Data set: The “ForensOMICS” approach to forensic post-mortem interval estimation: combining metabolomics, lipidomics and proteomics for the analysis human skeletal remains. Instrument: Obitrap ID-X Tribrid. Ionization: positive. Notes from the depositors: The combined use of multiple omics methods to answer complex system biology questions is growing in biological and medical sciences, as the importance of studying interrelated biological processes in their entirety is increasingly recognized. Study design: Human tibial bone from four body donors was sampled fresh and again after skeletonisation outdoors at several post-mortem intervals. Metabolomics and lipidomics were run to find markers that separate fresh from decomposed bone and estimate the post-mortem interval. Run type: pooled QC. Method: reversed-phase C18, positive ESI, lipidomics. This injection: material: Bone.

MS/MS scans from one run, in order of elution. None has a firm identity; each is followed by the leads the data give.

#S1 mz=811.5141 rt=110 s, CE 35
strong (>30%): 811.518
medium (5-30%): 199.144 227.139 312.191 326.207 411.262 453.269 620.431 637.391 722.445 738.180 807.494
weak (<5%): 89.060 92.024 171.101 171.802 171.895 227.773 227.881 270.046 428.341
Small ions: 171.101 C9H15O3+, 92.024 C4H2N3+, 89.060 C4H9O2+. The spectrum may be mixed.

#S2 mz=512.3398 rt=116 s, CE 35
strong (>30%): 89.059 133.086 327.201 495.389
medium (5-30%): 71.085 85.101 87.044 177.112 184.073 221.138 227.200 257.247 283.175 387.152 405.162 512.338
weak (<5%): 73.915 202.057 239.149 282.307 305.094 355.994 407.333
Best ion formula, uncertain: C24H50NO10+. (p = 0.67).
Fragment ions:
  m/z 512.338 precursor
  m/z 327.201 C14H31O8+
  m/z 283.175 C12H27O7+
  m/z 257.247 C16H33O2+
  m/z 239.149 C10H23O6+
  m/z 227.200 C14H27O2+
  m/z 221.138 C10H21O5+
  m/z 89.059 C4H9O2+
  m/z 87.044 C4H7O2+
  m/z 85.101 C6H13+
  m/z 71.085 C5H11+

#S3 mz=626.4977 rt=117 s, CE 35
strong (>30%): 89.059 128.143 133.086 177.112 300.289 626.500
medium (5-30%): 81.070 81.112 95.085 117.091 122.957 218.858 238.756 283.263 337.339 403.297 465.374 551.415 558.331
Best ion formula, uncertain: C36H68NO7+. (p = 0.59).
Fragment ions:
  m/z 626.500 precursor
  m/z 551.415 C32H57NO6+•
  m/z 300.289 C18H38NO2+
  m/z 283.263 C18H35O2+
  m/z 128.143 C8H18N+
  m/z 117.091 C6H13O2+
  m/z 95.085 C7H11+
  m/z 81.070 C6H9+

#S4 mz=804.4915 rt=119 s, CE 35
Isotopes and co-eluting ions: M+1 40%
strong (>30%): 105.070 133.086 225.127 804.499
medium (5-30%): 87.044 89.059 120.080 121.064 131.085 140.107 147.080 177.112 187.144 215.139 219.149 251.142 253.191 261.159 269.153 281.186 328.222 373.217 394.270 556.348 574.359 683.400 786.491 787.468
Small ions: 140.107 C8H14NO+, 131.085 C10H11+, 121.064 C8H9O+, 120.080 C8H10N+, 105.070 C8H9+, 89.059 C4H9O2+, 87.044 C4H7O2+.

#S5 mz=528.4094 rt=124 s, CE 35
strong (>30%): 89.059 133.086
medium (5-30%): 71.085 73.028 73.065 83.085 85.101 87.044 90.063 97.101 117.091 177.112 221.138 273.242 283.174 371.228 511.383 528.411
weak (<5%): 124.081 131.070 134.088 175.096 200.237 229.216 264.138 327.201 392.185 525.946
[M+NH4]+ of C26H54O9; a weak lead is CCCCCCCCCCOCCOCCOCCOCCOCCOCCOCCOCCO or something close to it. Likely class: Organooxygen compounds. (p = 0.58) The spectrum may be mixed.
Possible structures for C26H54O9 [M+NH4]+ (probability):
  CCCCCCCCCCOCCOCCOCCOCCOCCOCCOCCOCCO (58%)
  CC(C)CCCCCCCOCCOCCOCCOCCOCCOCCOCCOCCO (4%)
  none of these (38%)
Fragment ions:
  m/z 528.411 precursor
  m/z 511.383 C26H55O9+ loss of NH3
  m/z 371.228 C16H35O9+
  m/z 327.201 C14H31O8+
  m/z 283.174 C12H27O7+
  m/z 273.242 C16H33O3+
  m/z 229.216 C14H29O2+
  m/z 221.138 C10H21O5+
  m/z 200.237 C13H30N+
  m/z 175.096 C8H15O4+
  m/z 117.091 C6H13O2+
  m/z 97.101 C7H13+
  m/z 89.059 C4H9O2+
  m/z 87.044 C4H7O2+
  m/z 85.101 C6H13+
  m/z 83.085 C6H11+
  m/z 73.065 C4H9O+
  m/z 73.028 C3H5O2+
  m/z 71.085 C5H11+

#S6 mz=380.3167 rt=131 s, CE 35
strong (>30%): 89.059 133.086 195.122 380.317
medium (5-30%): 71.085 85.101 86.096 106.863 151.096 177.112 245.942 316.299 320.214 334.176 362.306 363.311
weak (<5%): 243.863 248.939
Losses from the precursor: H2O to 362.306. Small ions: 151.096 C6H15O4+, 89.059 C4H9O2+, 86.096 C5H12N+, 85.101 C6H13+, 71.085 C5H11+.

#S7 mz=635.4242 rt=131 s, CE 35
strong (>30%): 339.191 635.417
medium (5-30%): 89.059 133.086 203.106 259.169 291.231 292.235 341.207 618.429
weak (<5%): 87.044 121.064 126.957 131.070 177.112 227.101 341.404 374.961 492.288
Small ions: 89.059 C4H9O2+. Ranked ion formulas (unconfirmed): C33H60N2NaO8+, score 0.46; C35H59N2O8+, score 0.09. The spectrum may be mixed.

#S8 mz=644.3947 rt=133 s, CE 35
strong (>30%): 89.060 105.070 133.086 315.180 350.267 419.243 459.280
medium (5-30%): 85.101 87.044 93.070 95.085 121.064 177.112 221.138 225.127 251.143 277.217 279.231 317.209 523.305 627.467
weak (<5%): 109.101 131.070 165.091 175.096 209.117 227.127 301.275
Small ions: 121.064 C8H9O+, 105.070 C8H9+, 95.085 C7H11+, 93.070 C7H9+, 89.060 C4H9O2+, 87.044 C4H7O2+, 85.101 C6H13+. The spectrum may be mixed.
